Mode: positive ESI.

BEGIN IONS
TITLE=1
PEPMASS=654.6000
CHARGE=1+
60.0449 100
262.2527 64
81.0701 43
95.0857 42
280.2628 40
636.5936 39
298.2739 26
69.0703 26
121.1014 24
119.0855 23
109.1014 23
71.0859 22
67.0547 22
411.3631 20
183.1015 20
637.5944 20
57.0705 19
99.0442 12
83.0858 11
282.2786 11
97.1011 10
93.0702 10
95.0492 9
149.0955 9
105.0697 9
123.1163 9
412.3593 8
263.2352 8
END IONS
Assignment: Peaks explained: 262.2527 C18H32N+, 95.0857 C7H11+, 81.0701 C6H9+, 60.0449 C2H6NO+. Likely formula C40H79NO5 ([M+H]+, ion C40H80NO5+). Class: Sphingolipids. Estimated probability 0.96. Observed at 360 s.

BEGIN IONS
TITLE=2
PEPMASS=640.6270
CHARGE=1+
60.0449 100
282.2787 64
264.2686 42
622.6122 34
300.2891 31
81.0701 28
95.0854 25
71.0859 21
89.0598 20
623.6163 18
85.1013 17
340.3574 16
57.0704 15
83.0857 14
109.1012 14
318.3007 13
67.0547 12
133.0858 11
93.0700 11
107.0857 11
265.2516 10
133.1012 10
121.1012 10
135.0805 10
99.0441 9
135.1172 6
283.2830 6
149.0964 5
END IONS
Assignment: Fragments: 622.6122 C40H80NO3+, 282.2787 C18H36NO+, 264.2686 C18H34N+, 60.0449 C2H6NO+. Tentatively the lipid Cer 40:0;O3 (C40H81NO4, [M+H]+). Estimated probability 0.61. Observed at 349 s.

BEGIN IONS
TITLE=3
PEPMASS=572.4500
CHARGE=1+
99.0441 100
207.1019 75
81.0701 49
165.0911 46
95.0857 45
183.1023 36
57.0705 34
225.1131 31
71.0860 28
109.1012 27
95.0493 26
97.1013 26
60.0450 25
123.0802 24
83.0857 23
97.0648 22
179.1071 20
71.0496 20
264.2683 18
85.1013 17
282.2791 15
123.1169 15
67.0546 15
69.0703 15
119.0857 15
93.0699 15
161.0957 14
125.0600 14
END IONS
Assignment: Peaks explained: 207.1019 C12H15O3+, 99.0441 C5H7O2+. Ion formula probably C32H62NO7+. Estimated probability 0.78. Observed at 353 s.

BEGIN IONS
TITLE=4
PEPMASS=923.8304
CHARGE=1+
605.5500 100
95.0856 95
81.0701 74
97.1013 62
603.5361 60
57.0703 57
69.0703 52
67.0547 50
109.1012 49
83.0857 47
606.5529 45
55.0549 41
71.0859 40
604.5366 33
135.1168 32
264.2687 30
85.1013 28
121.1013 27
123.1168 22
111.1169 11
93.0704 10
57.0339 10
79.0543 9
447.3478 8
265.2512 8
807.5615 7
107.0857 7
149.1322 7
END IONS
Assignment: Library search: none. No formula scored well. Low-mass fragments fit 97.1013 C7H13+, 95.0856 C7H11+, 81.0701 C6H9+. Observed at 352 s.

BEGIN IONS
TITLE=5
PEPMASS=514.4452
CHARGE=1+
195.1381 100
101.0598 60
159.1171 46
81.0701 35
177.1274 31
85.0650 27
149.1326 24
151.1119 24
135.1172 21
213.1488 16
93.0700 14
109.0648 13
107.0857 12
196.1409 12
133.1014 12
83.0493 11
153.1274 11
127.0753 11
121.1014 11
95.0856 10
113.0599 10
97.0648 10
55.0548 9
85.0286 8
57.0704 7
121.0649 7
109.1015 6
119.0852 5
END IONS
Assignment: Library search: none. Formula candidates: C30H60NO5+ 0.73. Top candidate: [M+NH4]+ of C30H56O5. Under C30H60NO5+: peaks explained: 195.1381 C12H19O2+, 177.1274 C12H17O+, 159.1171 C12H15+, 101.0598 C5H9O2+, 85.0650 C5H9O+, 81.0701 C6H9+. Observed at 357 s.

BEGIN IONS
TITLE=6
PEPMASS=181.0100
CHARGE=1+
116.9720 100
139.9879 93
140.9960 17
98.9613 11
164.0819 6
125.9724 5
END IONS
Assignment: Likely inorganic or metal-containing ion. This scan alone may not settle the call. Estimated probability 0.76. Observed at 349 s.

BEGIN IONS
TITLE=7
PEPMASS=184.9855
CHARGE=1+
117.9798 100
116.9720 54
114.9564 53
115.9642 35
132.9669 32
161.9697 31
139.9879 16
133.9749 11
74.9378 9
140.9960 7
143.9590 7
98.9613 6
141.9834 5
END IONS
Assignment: Likely inorganic or metal-containing ion. Estimated probability 0.80. Observed at 351 s.

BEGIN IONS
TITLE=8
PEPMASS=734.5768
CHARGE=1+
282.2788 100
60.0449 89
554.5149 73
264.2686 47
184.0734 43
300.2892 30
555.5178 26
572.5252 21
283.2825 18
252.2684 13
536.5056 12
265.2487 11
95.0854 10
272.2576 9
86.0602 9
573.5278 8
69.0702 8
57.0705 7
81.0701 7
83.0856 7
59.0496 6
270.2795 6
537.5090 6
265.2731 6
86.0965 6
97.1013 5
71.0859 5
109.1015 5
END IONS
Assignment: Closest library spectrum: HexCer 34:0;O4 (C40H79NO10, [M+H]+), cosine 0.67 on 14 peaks; too weak to name it. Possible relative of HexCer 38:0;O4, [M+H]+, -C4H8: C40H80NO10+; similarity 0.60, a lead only. Formula candidates: C40H80NO10+ 0.57. Under C40H80NO10+: peaks explained: 554.5149 C34H68NO4+, 282.2788 C18H36NO+, 60.0449 C2H6NO+. Neutral losses: C6H10O5 to 572.5252, C6H12O6 to 554.5149. Observed at 353 s.

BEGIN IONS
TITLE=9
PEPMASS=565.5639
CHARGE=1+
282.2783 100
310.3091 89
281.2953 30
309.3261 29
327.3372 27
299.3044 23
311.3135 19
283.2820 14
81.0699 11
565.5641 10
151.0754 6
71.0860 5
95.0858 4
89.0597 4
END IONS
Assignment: Main product ions: 310.3091 C20H40NO+, 282.2783 C18H36NO+. [M+H]+ of C36H72N2O2; probably N-[2-(hexadecanoylamino)ethyl]octadecanamide, CCCCCCCCCCCCCCCCCC(=O)NCCNC(=O)CCCCCCCCCCCCCCC or a near isomer. Estimated probability 0.72. Observed at 359 s.
Chance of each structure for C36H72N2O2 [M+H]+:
N-[2-(hexadecanoylamino)ethyl]octadecanamide, CCCCCCCCCCCCCCCCCC(=O)NCCNC(=O)CCCCCCCCCCCCCCC, p=72%
other, p=28%

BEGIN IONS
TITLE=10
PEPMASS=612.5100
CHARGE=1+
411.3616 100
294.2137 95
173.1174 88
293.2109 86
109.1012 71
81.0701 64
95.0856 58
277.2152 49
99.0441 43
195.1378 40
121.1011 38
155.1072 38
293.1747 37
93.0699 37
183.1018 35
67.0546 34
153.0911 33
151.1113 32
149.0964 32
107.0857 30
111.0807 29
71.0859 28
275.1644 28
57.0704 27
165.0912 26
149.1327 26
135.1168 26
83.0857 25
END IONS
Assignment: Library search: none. No formula scored well. Low-mass fragments fit 109.1012 C8H13+, 95.0856 C7H11+, 81.0701 C6H9+. Observed at 349 s.

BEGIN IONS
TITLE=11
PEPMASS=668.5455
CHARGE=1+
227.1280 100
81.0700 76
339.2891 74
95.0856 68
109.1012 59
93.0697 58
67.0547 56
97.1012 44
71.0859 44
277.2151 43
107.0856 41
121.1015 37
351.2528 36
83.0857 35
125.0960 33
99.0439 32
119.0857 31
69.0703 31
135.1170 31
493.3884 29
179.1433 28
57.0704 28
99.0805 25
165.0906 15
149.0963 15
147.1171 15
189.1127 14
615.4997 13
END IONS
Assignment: Ion formula probably C39H74NO7+. Observed at 355 s.

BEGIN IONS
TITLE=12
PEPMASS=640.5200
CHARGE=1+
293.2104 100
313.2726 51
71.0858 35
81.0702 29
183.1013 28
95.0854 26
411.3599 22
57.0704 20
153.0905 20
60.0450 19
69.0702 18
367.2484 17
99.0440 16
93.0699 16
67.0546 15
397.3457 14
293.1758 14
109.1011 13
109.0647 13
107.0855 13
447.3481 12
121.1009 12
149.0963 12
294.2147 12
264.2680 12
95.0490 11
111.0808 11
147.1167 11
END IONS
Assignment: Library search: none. No formula scored well. Low-mass fragments fit 95.0854 C7H11+, 81.0702 C6H9+, 71.0858 C5H11+. Observed at 360 s.

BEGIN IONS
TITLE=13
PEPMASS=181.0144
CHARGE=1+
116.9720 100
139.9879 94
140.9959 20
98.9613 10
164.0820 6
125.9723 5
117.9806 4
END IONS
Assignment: Likely inorganic or metal-containing ion. Estimated probability 0.80. Observed at 360 s.

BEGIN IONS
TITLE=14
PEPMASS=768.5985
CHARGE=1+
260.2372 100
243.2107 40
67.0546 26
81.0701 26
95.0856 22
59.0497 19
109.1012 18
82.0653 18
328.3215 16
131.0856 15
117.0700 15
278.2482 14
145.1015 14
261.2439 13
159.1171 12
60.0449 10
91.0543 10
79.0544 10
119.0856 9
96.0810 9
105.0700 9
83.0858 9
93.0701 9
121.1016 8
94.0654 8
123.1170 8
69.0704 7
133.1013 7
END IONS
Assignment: Peaks explained: 260.2372 C18H30N+, 243.2107 C18H27+, 95.0856 C7H11+, 81.0701 C6H9+, 67.0546 C5H7+, 59.0497 C3H7O+. Tentatively the lipid HexCer 38:3;O3 (C44H81NO9, [M+H]+). Estimated probability 0.87. Observed at 353 s.

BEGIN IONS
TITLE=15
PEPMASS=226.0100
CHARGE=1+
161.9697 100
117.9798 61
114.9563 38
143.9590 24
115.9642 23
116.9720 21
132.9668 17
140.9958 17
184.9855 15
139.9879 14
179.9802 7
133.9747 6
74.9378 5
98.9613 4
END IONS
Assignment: Likely inorganic or metal-containing ion. Estimated probability 0.80. Observed at 354 s.

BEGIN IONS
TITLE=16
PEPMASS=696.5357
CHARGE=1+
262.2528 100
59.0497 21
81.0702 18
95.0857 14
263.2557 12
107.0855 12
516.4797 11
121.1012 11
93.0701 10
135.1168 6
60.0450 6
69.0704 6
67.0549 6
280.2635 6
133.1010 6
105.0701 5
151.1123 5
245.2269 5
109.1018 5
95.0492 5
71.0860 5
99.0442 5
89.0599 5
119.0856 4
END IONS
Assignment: Probably HexCer 34:3;O2, C40H73NO8, as [M+H]+. This scan alone may not settle the call. Estimated probability 0.74. Observed at 350 s.

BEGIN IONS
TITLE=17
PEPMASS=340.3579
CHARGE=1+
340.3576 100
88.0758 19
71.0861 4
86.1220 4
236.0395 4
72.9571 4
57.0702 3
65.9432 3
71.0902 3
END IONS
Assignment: Assigned ions: 88.0758 C4H10NO+, 71.0861 C5H11+. Ion formula probably C22H46NO+. Estimated probability 0.79. Observed at 352 s.
Chance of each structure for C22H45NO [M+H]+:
Docosanamide, CCCCCCCCCCCCCCCCCCCCCC(N)=O, p=20%
4-octadecylmorpholine, CCCCCCCCCCCCCCCCCCN1CCOCC1, p=6%
2-methyl-N-octadecylpropanamide, CCCCCCCCCCCCCCCCCCNC(=O)C(C)C, p=5%
4-(16-methylheptadecyl)morpholine, CC(C)CCCCCCCCCCCCCCCN1CCOCC1, p=5%
other, p=64%

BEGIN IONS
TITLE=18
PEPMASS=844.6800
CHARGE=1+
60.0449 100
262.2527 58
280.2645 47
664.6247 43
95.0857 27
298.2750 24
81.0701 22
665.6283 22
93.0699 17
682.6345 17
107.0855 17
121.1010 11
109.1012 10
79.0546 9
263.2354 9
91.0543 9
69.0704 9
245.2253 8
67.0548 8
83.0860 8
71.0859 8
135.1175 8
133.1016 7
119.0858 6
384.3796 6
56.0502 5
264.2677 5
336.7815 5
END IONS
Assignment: Fragment formulas: 664.6247 C42H82NO4+, 298.2750 C18H36NO2+, 280.2645 C18H34NO+, 262.2527 C18H32N+, 95.0857 C7H11+, 60.0449 C2H6NO+. Tentatively the lipid HexCer 42:1;O4 (C48H93NO10, [M+H]+). Estimated probability 0.62. Observed at 354 s.

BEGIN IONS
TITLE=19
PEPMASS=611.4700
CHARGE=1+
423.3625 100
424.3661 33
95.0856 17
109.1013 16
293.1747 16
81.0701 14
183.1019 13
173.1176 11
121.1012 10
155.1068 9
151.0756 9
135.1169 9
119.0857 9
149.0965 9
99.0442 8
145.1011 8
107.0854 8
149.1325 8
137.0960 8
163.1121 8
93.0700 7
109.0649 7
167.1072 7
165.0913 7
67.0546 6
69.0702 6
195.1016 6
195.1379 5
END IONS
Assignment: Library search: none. No formula scored well. Low-mass fragments fit 109.1013 C8H13+, 95.0856 C7H11+, 81.0701 C6H9+. Observed at 355 s.

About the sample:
Organism: Homo sapiens
MS platform: Q Exactive
Material: feces
Extract: ethanol-water (9:1)
Time: day 6
Method: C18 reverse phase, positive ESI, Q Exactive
